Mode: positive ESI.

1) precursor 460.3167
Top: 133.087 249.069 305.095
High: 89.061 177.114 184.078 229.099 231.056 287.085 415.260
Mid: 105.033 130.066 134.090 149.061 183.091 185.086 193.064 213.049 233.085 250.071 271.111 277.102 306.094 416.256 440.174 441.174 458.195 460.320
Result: Best ion formula, uncertain: C20H46NO10+. This scan alone may not settle the call. Much of the strong signal is not assigned to this ion. RT = 3.0 min

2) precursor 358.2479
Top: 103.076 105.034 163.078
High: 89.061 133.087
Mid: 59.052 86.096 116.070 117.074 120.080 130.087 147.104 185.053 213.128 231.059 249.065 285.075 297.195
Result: Tentatively COCCOCCOCCOCCOCCOCCOCCO (C15H32O8, [M+NH4]+). This scan alone may not settle the call. RT = 3.0 min.
Ranked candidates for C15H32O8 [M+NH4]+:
  COCCOCCOCCOCCOCCOCCOCCO: 0.61
  other: 0.39
Assigned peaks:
  89.061: C4H9O2+
  103.076: C5H11O2+
  105.034: C7H5O+
  133.087: C6H13O3+
  163.078: C10H11O2+

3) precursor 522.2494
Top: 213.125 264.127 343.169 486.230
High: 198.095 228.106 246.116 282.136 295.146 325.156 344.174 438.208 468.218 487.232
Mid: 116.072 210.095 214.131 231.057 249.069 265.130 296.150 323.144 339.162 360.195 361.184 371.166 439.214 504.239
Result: C25H36N3O9+; most likely C25H35N3O9 as [M+H]+. No structure assigned. This scan alone may not settle the call. RT = 3.0 min.
Ranked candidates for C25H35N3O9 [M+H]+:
  O=C(CNC(Cc1ccccc1)C(=O)N1CCCC1C(=O)N1CCCC1C(=O)O)C(O)C(O)C(O)CO (in silico): 0.10
  O=C(O)C1CCCN1C(=O)C1CCCN1C(=O)C(Cc1ccccc1)NCC1(O)OC(CO)C(O)C1O (in silico): 0.03
  other: 0.87
Assigned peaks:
  116.072: C5H10NO2+
  213.125: C10H17N2O3+
  228.106: C7H18NO7+
  282.136: C14H20NO5+
  323.144: C12H23N2O8+
  325.156: C19H21N2O3+
  438.208: C24H28N3O5+
  468.218: C25H30N3O6+
  486.230: C25H32N3O7+
  504.239: C25H34N3O8+

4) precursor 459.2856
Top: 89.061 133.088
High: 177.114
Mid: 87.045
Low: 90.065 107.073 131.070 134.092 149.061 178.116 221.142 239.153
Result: [M+H]+ of C20H42O11, probably decaethylene glycol, OCCOCCOCCOCCOCCOCCOCCOCCOCCOCCO. Likely class: Organooxygen compounds. RT = 3.1 min.
Ranked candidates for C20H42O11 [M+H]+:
  decaethylene glycol, OCCOCCOCCOCCOCCOCCOCCOCCOCCOCCO: 0.87
  other: 0.13
Assigned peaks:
  87.045: C4H7O2+
  89.061: C4H9O2+
  133.088: C6H13O3+
  177.114: C8H17O4+

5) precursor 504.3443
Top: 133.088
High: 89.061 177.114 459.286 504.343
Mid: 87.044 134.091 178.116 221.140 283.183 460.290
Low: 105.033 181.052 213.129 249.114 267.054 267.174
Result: C22H50NO11+; most likely C22H46O11 as [M+NH4]+. No structure assigned. Likely class: Organooxygen compounds. This scan alone may not settle the call. RT = 3.1 min.
Ranked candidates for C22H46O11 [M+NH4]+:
  CCOCCOCCOCCOCCOCCOCCOCCOCCOCCOCCO: 0.45
  other: 0.55
Assigned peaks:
  87.044: C4H7O2+
  89.061: C4H9O2+
  133.088: C6H13O3+
  177.114: C8H17O4+
  181.052: C9H9O4+
  221.140: C10H21O5+
  459.286: C20H43O11+
  504.343: precursor

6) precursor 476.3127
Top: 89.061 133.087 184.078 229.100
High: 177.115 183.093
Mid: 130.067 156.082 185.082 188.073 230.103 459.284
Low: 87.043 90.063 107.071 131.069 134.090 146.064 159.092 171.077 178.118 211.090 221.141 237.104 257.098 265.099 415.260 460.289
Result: Best ion formula, uncertain: C20H46NO11+. Likely class: Organooxygen compounds. RT = 3.1 min.
Assigned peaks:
  89.061: C4H9O2+
  107.071: C4H11O3+
  133.087: C6H13O3+
  156.082: C11H10N+
  184.078: C12H10NO+
  188.073: C11H10NO2+
  459.284: C20H43O11+

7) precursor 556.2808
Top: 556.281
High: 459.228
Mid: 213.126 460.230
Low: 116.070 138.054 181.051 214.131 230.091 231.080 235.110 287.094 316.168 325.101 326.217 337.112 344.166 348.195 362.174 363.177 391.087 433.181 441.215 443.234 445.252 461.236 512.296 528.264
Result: C26H39N5NaO7+; most likely C26H39N5O7 as [M+Na]+. No structure assigned. RT = 3.2 min.
Assigned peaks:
  443.234: C23H31N4O5+
  459.228: C23H31N4O6+
  556.281: precursor

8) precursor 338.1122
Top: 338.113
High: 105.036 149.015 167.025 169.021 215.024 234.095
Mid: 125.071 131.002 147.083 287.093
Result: Best ion formula, uncertain: C18H18NaO5+. The selected precursor is its M+1 isotope peak. RT = 3.2 min

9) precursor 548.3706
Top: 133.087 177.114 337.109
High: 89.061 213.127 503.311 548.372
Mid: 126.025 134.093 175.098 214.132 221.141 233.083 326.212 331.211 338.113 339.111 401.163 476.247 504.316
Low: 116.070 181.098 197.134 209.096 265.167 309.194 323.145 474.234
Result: Best ion formula, uncertain: C24H54NO12+. This scan alone may not settle the call. RT = 3.2 min.
Ranked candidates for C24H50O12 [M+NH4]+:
  CCOCCOCCOCCOCCOCCOCCOCCOCCOCCOCCOCCO (in silico): 0.10
  other: 0.90
Assigned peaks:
  89.061: C4H9O2+
  133.087: C6H13O3+
  175.098: C8H15O4+
  177.114: C8H17O4+
  197.134: C15H17+
  209.096: C15H13O+
  213.127: C15H17O+
  233.083: C13H13O4+
  265.167: C12H25O6+
  503.311: C22H47O12+
  548.372: precursor

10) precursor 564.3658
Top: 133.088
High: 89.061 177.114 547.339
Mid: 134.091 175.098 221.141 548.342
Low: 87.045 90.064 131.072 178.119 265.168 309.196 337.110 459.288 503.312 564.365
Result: Tentatively dodecaethylene glycol, OCCOCCOCCOCCOCCOCCOCCOCCOCCOCCOCCOCCO or a related isomer (C24H50O13, [M+NH4]+). This scan alone may not settle the call. RT = 3.3 min.
Ranked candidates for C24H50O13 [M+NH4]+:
  dodecaethylene glycol, OCCOCCOCCOCCOCCOCCOCCOCCOCCOCCOCCOCCO: 0.38
  other: 0.62
Assigned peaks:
  89.061: C4H9O2+
  133.088: C6H13O3+
  175.098: C8H15O4+
  177.114: C8H17O4+
  221.141: C10H21O5+
  547.339: C24H51O13+
  564.365: precursor

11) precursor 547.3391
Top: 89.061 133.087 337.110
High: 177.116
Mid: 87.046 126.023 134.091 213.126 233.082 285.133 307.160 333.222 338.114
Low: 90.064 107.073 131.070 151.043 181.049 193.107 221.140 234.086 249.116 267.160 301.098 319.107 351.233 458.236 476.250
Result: [M+H]+ of C24H50O13, probably dodecaethylene glycol, OCCOCCOCCOCCOCCOCCOCCOCCOCCOCCOCCOCCO. Likely class: Organooxygen compounds. RT = 3.3 min.
Ranked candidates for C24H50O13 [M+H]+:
  dodecaethylene glycol, OCCOCCOCCOCCOCCOCCOCCOCCOCCOCCOCCOCCO: 0.77
  other: 0.23
Assigned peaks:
  89.061: C4H9O2+
  131.070: C6H11O3+
  133.087: C6H13O3+
  213.126: C15H17O+
  221.140: C10H21O5+
  233.082: C13H13O4+
  267.160: C15H23O4+
  285.133: C14H21O6+

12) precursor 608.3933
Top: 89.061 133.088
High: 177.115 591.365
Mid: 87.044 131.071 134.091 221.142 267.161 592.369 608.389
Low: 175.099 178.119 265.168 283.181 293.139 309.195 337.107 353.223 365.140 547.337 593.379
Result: Best ion formula, uncertain: C26H58NO14+. Likely class: Organooxygen compounds. This scan alone may not settle the call. RT = 3.4 min.
Assigned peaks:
  87.044: C4H7O2+
  89.061: C4H9O2+
  131.071: C6H11O3+
  133.088: C6H13O3+
  267.161: C15H23O4+
  591.365: C26H55O14+
  608.389: precursor

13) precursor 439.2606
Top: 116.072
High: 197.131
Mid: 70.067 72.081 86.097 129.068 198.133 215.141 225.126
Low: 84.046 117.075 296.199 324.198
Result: C21H35N4O6+; most likely C21H34N4O6 as [M+H]+. No structure assigned. This scan alone may not settle the call. RT = 3.4 min.
Assigned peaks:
  70.067: C4H8N+
  72.081: C4H10N+
  86.097: C5H12N+
  116.072: C5H10NO2+
  129.068: C5H9N2O2+

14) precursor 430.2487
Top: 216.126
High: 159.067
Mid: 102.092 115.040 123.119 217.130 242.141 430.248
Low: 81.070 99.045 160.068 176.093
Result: Ion formula C21H36NO8+; adduct and structure open. Much of the strong signal is not assigned to this ion. RT = 3.4 min

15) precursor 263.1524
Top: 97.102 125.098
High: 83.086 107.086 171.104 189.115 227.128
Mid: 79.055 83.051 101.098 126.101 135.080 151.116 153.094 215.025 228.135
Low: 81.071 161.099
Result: A weak lead: MG 9:1;O2, C12H22O6, [M+H]+. This scan alone may not settle the call. RT = 3.4 min.
Assigned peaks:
  79.055: C6H7+
  81.071: C6H9+
  83.051: C5H7O+
  83.086: C6H11+
  97.102: C7H13+
  101.098: C6H13O+
  107.086: C8H11+
  125.098: C8H13O+
  135.080: C9H11O+
  171.104: C9H15O3+
  189.115: C9H17O4+
  227.128: C12H19O4+

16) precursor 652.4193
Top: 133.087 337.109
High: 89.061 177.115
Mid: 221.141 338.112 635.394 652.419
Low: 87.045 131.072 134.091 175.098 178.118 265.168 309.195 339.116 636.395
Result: Ion formula C28H62NO15+; adduct and structure open. Likely class: Organooxygen compounds. RT = 3.5 min.
Assigned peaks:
  89.061: C4H9O2+
  133.087: C6H13O3+
  635.394: C28H59O15+
  652.419: precursor

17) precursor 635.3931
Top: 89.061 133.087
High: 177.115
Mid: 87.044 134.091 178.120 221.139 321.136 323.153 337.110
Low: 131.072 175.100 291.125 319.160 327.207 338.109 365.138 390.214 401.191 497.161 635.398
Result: [M+H]+ of C28H58O15, probably HO-PEG14-OH, OCCOCCOCCOCCOCCOCCOCCOCCOCCOCCOCCOCCOCCOCCO. Likely class: Organooxygen compounds. RT = 3.5 min.
Ranked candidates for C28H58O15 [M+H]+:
  HO-PEG14-OH, OCCOCCOCCOCCOCCOCCOCCOCCOCCOCCOCCOCCOCCOCCO: 0.80
  other: 0.20
Assigned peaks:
  87.044: C4H7O2+
  89.061: C4H9O2+
  131.072: C6H11O3+
  133.087: C6H13O3+
  221.139: C10H21O5+
  321.136: C17H21O6+
  323.153: C17H23O6+

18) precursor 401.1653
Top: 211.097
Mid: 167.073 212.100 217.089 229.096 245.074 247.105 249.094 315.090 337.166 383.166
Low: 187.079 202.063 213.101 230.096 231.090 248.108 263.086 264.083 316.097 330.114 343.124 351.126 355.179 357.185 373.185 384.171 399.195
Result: Ranked ion formulas (unconfirmed): C20H25N4O3S+, score 0.15. RT = 3.5 min

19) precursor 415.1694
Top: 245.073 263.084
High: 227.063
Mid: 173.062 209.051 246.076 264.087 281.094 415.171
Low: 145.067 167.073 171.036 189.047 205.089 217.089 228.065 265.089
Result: Ranked ion formulas (unconfirmed): C22H27N2O4S+, score 0.34. RT = 3.5 min

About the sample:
Organism or sample type: Homo sapiens
Instrument: maXis
Preparation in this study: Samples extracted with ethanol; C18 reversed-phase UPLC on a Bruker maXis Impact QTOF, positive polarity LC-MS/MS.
Clinical group: healthy late preterm infant
Material: feces
Method: C18 RP-UPLC maXis Impact positive mode
Keywords: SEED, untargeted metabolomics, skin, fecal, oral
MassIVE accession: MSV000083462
